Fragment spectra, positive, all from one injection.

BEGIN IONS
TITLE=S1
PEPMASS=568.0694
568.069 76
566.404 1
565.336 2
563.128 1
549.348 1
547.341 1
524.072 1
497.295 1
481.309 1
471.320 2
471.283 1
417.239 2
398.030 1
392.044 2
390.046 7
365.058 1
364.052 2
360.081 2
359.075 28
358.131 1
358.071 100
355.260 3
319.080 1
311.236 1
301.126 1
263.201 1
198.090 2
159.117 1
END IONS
Ranked ion formulas (unconfirmed): C24H19NNaO14+, score 0.23. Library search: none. RT = 288 s

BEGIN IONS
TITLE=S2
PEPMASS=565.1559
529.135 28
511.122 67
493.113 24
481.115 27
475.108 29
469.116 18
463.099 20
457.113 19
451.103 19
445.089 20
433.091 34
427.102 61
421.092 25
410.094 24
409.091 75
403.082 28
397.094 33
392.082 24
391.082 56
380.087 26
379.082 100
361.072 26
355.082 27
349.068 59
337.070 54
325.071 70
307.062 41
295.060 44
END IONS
The ion is C26H29O14+. RT = 179 s

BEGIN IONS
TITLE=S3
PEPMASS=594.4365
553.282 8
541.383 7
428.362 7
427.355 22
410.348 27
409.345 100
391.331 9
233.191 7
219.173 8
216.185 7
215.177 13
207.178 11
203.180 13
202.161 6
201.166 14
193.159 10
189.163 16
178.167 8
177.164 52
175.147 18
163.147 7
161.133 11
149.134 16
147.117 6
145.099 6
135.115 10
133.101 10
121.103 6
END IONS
The ion is C34H60NO7+. Another ion of the same compound would help confirm this. RT = 374 s

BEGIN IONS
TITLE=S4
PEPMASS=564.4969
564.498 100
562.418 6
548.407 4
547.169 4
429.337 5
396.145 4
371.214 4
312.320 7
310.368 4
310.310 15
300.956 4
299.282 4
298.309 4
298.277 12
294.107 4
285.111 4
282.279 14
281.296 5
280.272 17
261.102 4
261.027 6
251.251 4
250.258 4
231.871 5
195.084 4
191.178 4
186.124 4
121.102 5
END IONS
The ion is C33H67NNaO4+. Another ion of the same compound would help confirm this. RT = 587 s

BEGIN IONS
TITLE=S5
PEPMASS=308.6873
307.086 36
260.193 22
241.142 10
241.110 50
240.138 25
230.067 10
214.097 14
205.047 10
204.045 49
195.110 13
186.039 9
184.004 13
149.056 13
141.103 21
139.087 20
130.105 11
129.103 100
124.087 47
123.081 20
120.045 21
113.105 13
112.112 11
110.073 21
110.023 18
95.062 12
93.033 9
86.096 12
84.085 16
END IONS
Low-mass fragments fit 93.033 C6H5O+, 86.096 C5H12N+. Formula: undetermined. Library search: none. RT = 154 s

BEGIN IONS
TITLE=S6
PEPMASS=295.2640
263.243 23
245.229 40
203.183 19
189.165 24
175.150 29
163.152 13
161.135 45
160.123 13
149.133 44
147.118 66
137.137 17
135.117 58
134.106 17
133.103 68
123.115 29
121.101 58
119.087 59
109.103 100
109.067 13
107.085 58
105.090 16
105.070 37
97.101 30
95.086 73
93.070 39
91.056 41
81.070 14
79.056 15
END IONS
Best ion formula, uncertain: C19H35O2+. A better scan would help confirm this. RT = 531 s

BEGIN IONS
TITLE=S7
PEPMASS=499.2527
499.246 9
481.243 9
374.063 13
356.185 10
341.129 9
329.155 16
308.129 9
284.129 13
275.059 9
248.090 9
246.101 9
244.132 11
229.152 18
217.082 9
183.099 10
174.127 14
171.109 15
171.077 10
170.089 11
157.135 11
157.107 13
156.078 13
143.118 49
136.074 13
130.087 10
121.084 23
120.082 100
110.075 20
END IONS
Low-mass fragments fit 171.077 C7H11N2O3+, 143.118 C7H15N2O+, 130.087 C6H12NO2+. Formula: undetermined. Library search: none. RT = 209 s

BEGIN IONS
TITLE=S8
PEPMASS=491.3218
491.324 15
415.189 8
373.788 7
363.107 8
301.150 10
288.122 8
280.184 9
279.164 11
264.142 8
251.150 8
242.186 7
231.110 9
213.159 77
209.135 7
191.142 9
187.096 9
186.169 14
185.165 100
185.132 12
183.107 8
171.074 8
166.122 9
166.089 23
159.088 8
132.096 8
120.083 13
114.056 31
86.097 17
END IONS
Low-mass fragments fit 166.122 C10H16NO+, 114.056 C5H8NO2+. Formula: undetermined. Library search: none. RT = 233 s

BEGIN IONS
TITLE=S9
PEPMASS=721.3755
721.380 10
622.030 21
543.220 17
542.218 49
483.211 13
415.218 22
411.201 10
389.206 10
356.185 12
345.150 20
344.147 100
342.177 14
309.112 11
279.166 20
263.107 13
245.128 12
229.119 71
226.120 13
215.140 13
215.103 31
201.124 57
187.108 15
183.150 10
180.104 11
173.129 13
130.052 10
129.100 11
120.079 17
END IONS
Best ion formula, uncertain: C34H53N6O11+. RT = 249 s.
Peaks:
- 173.129: C8H17N2O2+
- 183.150: C10H19N2O+
- 187.108: C8H15N2O3+
- 201.124: C9H17N2O3+
- 215.140: C10H19N2O3+
- 226.120: C12H18O4+•
- 245.128: C14H17N2O2+
- 263.107: C18H15O2+
- 279.166: C10H23N4O5+
- 309.112: C19H17O4+
- 356.185: C21H26NO4+
- 411.201: C21H31O8+
- 721.380: precursor
Ranked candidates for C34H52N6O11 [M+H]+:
- CCC(C)C(NC(=O)C(NC(=O)C(CC(=O)O)NC(=O)C(CC(C)C)NC(=O)C(N)CC(=O)O)C(C)C)C(=O)NC(Cc1ccccc1)C(=O)O (in silico) (0.10)
- COC(=O)CC(NC(=O)C(NC(=O)C(NC(=O)C(N)Cc1ccccc1)C(C)C)C(C)C)C(=O)NC(CC(=O)O)C(=O)NC(CC(C)C)C(=O)O (0.05)
- something else (0.85)

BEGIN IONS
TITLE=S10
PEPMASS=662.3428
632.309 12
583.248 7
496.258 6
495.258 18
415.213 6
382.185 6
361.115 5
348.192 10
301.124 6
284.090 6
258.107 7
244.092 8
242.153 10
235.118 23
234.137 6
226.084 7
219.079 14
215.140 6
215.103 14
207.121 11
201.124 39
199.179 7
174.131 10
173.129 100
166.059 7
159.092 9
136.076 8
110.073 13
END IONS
Low-mass fragments fit 173.129 C8H17N2O2+, 159.092 C10H11N2+, 136.076 C8H10NO+. Formula: undetermined. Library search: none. RT = 238 s

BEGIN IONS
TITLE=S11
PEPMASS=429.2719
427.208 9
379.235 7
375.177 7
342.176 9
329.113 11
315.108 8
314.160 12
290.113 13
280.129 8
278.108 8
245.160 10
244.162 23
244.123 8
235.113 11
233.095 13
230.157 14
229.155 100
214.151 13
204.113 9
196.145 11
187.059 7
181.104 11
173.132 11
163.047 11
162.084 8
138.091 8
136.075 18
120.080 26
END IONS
Low-mass fragments fit 138.091 C8H12NO+, 120.080 C8H10N+. Commonly read as 120.080 (phenylalanine immonium), though other structures fit. Formula: undetermined. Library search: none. RT = 158 s

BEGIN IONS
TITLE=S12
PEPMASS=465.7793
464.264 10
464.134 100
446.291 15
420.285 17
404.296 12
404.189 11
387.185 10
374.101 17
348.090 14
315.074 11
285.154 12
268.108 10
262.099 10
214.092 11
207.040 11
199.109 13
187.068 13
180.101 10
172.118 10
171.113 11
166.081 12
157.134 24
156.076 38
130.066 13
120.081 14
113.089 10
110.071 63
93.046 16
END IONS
Low-mass fragments fit 171.113 C8H15N2O2+, 157.134 C8H17N2O+, 130.066 C9H8N+, 120.081 C8H10N+, 110.071 C5H8N3+. Commonly read as 110.071 (histidine immonium), though other structures fit. Formula: undetermined. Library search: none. RT = 227 s

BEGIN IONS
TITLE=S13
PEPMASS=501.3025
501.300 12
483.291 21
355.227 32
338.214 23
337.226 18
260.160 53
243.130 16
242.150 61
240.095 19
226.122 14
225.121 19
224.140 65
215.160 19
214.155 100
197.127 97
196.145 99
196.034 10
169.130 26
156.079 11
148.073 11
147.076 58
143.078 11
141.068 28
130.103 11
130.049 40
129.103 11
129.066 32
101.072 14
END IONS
Best ion formula, uncertain: C22H41N6O7+. RT = 149 s.
Peaks:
- 129.066: C5H9N2O2+
- 147.076: C5H11N2O3+
- 148.073: C4H10N3O3+
- 196.145: C10H18N3O+
- 197.127: C8H15N5O+•
- 214.155: C10H20N3O2+
- 224.140: C11H18N3O2+
- 226.122: C15H16NO+
- 242.150: C11H20N3O3+
- 243.130: C6H19N4O6+
- 260.160: C11H22N3O4+
- 501.300: precursor

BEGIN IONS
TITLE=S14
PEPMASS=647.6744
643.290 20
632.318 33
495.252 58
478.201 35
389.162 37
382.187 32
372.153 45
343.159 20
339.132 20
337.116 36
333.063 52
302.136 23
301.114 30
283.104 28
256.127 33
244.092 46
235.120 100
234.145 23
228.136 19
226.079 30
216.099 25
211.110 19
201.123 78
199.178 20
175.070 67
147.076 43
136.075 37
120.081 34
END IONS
Low-mass fragments fit 147.076 C5H11N2O3+, 136.075 C8H10NO+, 120.081 C8H10N+. Commonly read as 136.075 (tyrosine immonium), 120.081 (phenylalanine immonium), though other structures fit. Formula: undetermined. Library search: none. RT = 228 s

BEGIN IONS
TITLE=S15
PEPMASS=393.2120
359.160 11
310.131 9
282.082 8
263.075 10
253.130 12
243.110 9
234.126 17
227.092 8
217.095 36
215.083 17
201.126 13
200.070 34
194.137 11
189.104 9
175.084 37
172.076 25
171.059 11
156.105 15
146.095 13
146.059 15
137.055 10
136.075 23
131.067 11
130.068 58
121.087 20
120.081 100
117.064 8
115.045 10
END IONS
[M+H]+ of C19H28N4O5; a weak lead is Asn-Phe-Leu, CC(C)CC(NC(=O)C(Cc1ccccc1)NC(=O)C(N)CC(N)=O)C(=O)O or something close to it. Class: Polypeptides. A better scan would help confirm this. RT = 193 s.
Peaks:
- 120.081: C8H10N+
- 136.075: C8H10NO+
- 137.055: C3H9N2O4+
- 146.059: C7H6N4+•
- 172.076: C11H10NO+
- 200.070: C10H8N4O+•
- 201.126: C12H15N3+•
- 227.092: C11H15O5+
- 234.126: C14H18O3+•
- 243.110: C9H15N4O4+
- 253.130: C11H17N4O3+
Ranked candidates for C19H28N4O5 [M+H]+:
- Asn-Phe-Leu, CC(C)CC(NC(=O)C(Cc1ccccc1)NC(=O)C(N)CC(N)=O)C(=O)O (0.29)
- Asn-Phe-Ile, CCC(C)C(NC(=O)C(Cc1ccccc1)NC(=O)C(N)CC(N)=O)C(=O)O (0.08)
- something else (0.63)

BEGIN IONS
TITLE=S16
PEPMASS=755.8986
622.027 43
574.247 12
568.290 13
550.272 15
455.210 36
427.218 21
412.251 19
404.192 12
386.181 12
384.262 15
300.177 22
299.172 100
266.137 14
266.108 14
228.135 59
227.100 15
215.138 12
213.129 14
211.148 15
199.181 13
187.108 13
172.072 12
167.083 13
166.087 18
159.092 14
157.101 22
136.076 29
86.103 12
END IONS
Low-mass fragments fit 166.087 C9H12NO2+, 159.092 C10H11N2+, 157.101 C12H13+, 136.076 C8H10NO+. Commonly read as 136.076 (tyrosine immonium), though other structures fit. Formula: undetermined. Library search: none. RT = 238 s

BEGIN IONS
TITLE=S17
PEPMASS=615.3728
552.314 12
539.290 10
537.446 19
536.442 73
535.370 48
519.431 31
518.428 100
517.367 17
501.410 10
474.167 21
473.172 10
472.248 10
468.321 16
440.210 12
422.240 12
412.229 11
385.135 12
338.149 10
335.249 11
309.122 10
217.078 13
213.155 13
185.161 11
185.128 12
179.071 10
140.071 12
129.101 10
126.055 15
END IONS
Low-mass fragments fit 140.071 C7H10NO2+, 126.055 C6H8NO2+. Formula: undetermined. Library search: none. RT = 242 s

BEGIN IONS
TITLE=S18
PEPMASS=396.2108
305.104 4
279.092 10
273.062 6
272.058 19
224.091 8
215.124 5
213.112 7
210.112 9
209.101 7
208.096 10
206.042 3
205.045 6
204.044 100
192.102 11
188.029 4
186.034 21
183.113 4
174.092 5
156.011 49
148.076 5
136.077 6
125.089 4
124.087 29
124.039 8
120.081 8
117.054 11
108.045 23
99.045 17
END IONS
Low-mass fragments fit 124.087 C6H10N3+, 120.081 C8H10N+, 117.054 C5H9O3+. Formula: undetermined. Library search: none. RT = 160 s

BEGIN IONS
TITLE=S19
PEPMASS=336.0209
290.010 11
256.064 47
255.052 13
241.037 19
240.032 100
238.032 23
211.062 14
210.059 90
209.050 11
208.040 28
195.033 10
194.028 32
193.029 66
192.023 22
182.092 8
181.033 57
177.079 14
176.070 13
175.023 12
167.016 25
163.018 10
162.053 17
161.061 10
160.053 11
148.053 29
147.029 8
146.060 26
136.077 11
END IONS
Losses from the precursor: SO3 to 256.064. Low-mass fragments fit 147.029 C5H7O5+. Formula: undetermined. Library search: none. RT = 34 s

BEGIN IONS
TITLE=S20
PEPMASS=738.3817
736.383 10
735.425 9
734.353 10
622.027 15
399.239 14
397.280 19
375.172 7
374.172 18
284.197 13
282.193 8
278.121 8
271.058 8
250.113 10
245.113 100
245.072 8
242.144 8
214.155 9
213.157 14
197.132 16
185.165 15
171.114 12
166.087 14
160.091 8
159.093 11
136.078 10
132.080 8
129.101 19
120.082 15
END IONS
Low-mass fragments fit 166.087 C9H12NO2+. Formula: undetermined. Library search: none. RT = 270 s

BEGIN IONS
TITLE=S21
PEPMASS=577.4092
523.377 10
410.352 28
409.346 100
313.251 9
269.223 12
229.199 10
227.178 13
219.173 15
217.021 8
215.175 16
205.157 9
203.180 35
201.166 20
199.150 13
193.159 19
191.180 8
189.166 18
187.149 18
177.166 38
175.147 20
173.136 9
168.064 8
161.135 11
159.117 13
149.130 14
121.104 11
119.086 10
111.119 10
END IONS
Likely formula C34H56O7 ([M+H]+, ion C34H57O7+). RT = 375 s

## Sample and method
Organism: Mus musculus
Acquired on: impact
Study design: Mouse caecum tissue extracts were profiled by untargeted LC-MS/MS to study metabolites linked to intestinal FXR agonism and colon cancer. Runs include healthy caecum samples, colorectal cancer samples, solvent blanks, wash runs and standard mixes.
Sample metadata: health: healthy; material: caecum tissue; extract: methanol-water (1:1); method: C18 RP-UHPLC, Bruker Maxis Impact, positive ESI
Title: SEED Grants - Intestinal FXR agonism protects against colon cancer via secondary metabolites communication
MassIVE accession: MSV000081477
